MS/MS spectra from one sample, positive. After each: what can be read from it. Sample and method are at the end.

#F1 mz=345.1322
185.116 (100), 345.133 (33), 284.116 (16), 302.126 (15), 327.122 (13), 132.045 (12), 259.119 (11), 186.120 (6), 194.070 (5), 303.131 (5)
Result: Precursor loses H2O to 327.122, HNCO to 302.126. RT 0.9 min.

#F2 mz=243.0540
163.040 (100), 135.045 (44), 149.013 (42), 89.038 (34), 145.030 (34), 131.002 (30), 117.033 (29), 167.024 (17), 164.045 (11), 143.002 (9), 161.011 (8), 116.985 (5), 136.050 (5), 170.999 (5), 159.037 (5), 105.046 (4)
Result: Likely calcium adduct ion: CaC7H13N3O4+. RT 1.9 min.

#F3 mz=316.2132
102.092 (100, C5H12NO+), 123.118 (44, C9H15+), 316.215 (19, precursor), 163.042 (14), 115.040 (12, C5H7O3+), 128.107 (11, C7H14NO+), 132.005 (7), 81.070 (6, C6H9+), 103.095 (6), 147.044 (5, C9H7O2+), 167.024 (5), 131.003 (5), 191.026 (5), 149.008 (5)
Result: C16H30NO5+; most likely C16H29NO5 as [M+H]+. No structure assigned. RT 2.2 min.
Structure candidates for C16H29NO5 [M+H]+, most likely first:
- COC(=O)CCC(=O)OCCN1C(C)(C)CC(O)CC1(C)C, p=0.21
- COC(=O)CCC(=O)OC1CC(C)(C)N(CCO)C(C)(C)C1 (in silico), p=0.06
- other, p=0.73

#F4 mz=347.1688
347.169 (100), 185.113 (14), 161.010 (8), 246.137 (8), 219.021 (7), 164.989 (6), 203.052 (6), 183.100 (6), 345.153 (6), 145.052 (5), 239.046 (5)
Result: Tentative composition C14H28NaO8+. This scan alone may not settle the call. RT 0.7 min.

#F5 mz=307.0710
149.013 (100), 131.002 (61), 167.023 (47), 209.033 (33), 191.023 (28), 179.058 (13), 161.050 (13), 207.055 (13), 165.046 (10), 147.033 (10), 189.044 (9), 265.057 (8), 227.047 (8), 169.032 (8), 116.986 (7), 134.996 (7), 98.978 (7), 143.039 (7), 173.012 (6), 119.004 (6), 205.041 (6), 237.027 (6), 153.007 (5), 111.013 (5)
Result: Likely calcium adduct ion: CaC10H19O8+. RT 1.2 min.

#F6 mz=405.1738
405.174 (100, precursor), 147.045 (38, C9H7O2+), 148.047 (6), 151.040 (5, C8H7O3+), 119.051 (5), 257.033 (4), 307.108 (3), 189.007 (2), 163.040 (2, C9H7O3+), 231.022 (2), 239.021 (2), 273.129 (2), 377.057 (2), 395.064 (2), 91.055 (2, C7H7+), 139.039 (2, C7H7O3+)
Result: Tentative composition C16H30NaO10+. RT 2.7 min.

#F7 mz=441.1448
204.045 (100), 441.145 (93, precursor), 124.087 (68, C6H10N3+ from *Nc1nc(C)cc(C)n1), 254.103 (54, C12H16NO5+ from *c1ccc(NC2OC(CO)C(O)C(O)C2O)cc1), 108.045 (53, C6H6NO+), 156.012 (31, C6H6NO2S+), 318.065 (24, C12H16NO7S+ from *S(=O)(=O)c1ccc(NC2OC(CO)C(O)C(O)C2O)cc1), 186.035 (16), 145.051 (14), 122.062 (13, C7H8NO+), 321.102 (12), 92.049 (11, C6H6N+), 121.052 (9), 127.039 (8, C6H7O3+), 205.046 (7), 255.110 (7), 94.066 (7, C6H8N+), 279.092 (7, C12H15N4O2S+ from *Nc1ccc(S(=O)(=O)Nc2nc(C)cc(C)n2)cc1), 238.110 (7), 270.100 (7), 97.028 (7, C5H5O2+), 85.029 (7, C4H5O2+), 236.092 (6, C12H14NO4+), 136.076 (5, C8H10NO+), 125.091 (5), 135.069 (5), 134.060 (5, C8H8NO+), 256.117 (4, C16H18NS+), 93.058 (4), 286.093 (4, C12H16NO7+), 206.041 (4, C5H8N3O6+)
Result: [M+H]+ of C18H24N4O7S, probably Cc1cc(C)nc(NS(=O)(=O)c2ccc(NC3OC(CO)C(O)C(O)C3O)cc2)n1. RT 1.0 min.
Structure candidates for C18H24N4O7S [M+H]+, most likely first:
- Cc1cc(C)nc(NS(=O)(=O)c2ccc(NC3OC(CO)C(O)C(O)C3O)cc2)n1, p=0.76
- other, p=0.24

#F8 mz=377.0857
163.040 (100, C9H7O3+), 377.085 (96, precursor), 215.055 (26, C9H11O6+), 359.075 (15, C16H16NaO8+ (loss of H2O)), 164.045 (15), 197.043 (15, C7H10NaO5+), 273.027 (13), 135.044 (13, C8H7O2+), 145.031 (10), 149.011 (10), 375.130 (9), 323.064 (8), 131.003 (8), 305.053 (6), 185.025 (5), 249.031 (5), 203.022 (5), 179.030 (5), 231.017 (5), 237.032 (4), 161.014 (4), 245.033 (4), 167.024 (4), 255.016 (4, C10H7O8+)
Result: [M+Na]+ of C16H18O9; best candidate, uncertain: Chlorogenic Acid, O=C(C=Cc1ccc(O)c(O)c1)OC1CC(O)(C(=O)O)CC(O)C1O. RT 2.0 min.
Structure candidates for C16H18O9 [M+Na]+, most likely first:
- Chlorogenic Acid, O=C(C=Cc1ccc(O)c(O)c1)OC1CC(O)(C(=O)O)CC(O)C1O, p=0.54
- Cryptochlorogenic acid, O=C(C=Cc1ccc(O)c(O)c1)OC1C(O)CC(O)(C(=O)O)CC1O, p=0.13
- 1-Caffeoylquinic acid, O=C(C=Cc1ccc(O)c(O)c1)OC1(C(=O)O)CC(O)C(O)C(O)C1, p=0.05
- other, p=0.28

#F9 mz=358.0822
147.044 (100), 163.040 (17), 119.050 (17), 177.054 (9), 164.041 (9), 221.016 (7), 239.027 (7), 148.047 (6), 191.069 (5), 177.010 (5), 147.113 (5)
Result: Ranked ion formulas (unconfirmed): C12H16N5O6S+ (score 0.11, explains 100%). Fragments with one fitting formula: 147.113 C6H15N2O2+. RT 2.4 min.

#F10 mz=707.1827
323.056 (100, C18H11O6+), 324.059 (21), 295.060 (12, C17H11O5+)
Result: Tentative composition C32H35O18+. RT 2.9 min.

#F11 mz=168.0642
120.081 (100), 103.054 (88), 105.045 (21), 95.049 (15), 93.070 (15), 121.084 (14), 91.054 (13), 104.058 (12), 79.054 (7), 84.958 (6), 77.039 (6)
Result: Composition C6H11NNaO3+; not identified further. Another ion of the same compound would help confirm this. Some main peaks are unassigned, so the spectrum may be mixed. RT 0.5 min.

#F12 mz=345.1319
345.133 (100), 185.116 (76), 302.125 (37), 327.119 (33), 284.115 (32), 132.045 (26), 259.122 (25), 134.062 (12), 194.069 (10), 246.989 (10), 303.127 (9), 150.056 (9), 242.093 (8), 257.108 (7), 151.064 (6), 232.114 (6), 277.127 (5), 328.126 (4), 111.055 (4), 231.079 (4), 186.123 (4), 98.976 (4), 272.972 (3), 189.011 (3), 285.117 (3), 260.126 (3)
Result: Precursor loses H2O to 327.119, HNCO to 302.125. RT 0.9 min.

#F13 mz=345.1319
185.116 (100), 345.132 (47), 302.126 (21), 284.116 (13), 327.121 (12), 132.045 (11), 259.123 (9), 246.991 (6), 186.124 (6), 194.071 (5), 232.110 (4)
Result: Precursor loses H2O to 327.121, HNCO to 302.126. RT 0.9 min.

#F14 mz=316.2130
216.125 (100, C10H18NO4+), 159.066 (49, C7H11O4+), 176.093 (27, C7H14NO4+), 316.211 (26, precursor), 115.040 (24, C5H7O3+), 99.044 (14, C5H7O2+), 84.082 (9, C5H10N+), 167.023 (9), 131.003 (8), 123.121 (7), 102.092 (7, C5H12NO+), 149.015 (7), 85.065 (7, C5H9O+), 85.029 (6, C4H5O2+), 241.045 (5), 193.044 (5)
Result: [M+H]+ of C16H29NO5; best candidate, uncertain: COC(=O)CCC(=O)OCCN1C(C)(C)CC(O)CC1(C)C. RT 1.3 min.
Structure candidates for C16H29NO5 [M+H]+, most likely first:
- COC(=O)CCC(=O)OCCN1C(C)(C)CC(O)CC1(C)C, p=0.64
- C=C(CC(=O)OC)OOCCN1C(C)(C)CC(O)CC1(C)C, p=0.06
- COC(=O)CCC(=O)OCCN1C(C)(C)CCC(O)C1(C)C, p=0.03
- other, p=0.27

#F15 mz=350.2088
202.108 (100, C9H16NO4+), 145.050 (59, C6H9O4+), 216.124 (32, C10H18NO4+), 123.118 (27, C9H15+), 159.066 (15, C7H11O4+), 115.039 (13, C5H7O3+), 324.220 (10), 203.109 (9), 143.096 (9), 102.091 (9, C5H12NO+), 81.070 (7, C6H9+), 243.145 (7), 146.051 (6), 99.044 (6, C5H7O2+), 228.127 (6), 162.077 (5, C6H12NO4+), 222.066 (5), 284.186 (5, C15H26NO4+ (loss of C3H2N2)), 84.081 (5, C5H10N+), 217.126 (4)
Result: C18H28N3O4+; most likely C18H27N3O4 as [M+H]+. No structure assigned. This scan alone may not settle the call. RT 3.2 min.

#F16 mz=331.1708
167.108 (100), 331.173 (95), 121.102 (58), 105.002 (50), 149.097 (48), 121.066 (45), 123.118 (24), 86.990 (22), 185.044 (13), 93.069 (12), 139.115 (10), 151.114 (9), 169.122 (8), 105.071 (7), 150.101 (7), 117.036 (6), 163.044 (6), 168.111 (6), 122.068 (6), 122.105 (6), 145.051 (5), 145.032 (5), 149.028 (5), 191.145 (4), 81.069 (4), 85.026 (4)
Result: Fragments with one fitting formula: 149.097 C10H13O+, 123.118 C9H15+, 121.102 C9H13+, 121.066 C8H9O+, 105.071 C8H9+. RT 3.3 min.

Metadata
Source: Malus domestica
Instrument: maXis
This injection: method: maXis Impact, C18, positive; extract: methanol-water (4:1); strain: Ribston Pippin; material: apple cider
Keywords: apple cider
Repository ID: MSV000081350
